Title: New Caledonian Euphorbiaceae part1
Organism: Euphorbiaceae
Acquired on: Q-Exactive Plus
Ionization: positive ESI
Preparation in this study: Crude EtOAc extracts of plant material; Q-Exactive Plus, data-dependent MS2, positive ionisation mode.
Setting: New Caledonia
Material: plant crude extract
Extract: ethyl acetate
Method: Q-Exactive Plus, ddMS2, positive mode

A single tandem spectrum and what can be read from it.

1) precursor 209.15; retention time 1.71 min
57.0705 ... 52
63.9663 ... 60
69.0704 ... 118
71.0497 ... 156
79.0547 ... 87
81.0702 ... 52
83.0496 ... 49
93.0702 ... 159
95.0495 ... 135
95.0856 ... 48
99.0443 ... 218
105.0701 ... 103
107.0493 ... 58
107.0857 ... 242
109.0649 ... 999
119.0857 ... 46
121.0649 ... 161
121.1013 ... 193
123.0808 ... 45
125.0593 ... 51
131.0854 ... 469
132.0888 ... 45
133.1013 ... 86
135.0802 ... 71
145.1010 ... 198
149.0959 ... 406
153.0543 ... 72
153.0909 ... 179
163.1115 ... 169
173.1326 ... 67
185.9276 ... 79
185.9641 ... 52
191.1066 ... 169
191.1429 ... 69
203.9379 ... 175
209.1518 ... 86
Low-mass fragments fit 71.0497 C4H7O+, 69.0704 C5H9+, 57.0705 C4H9+.
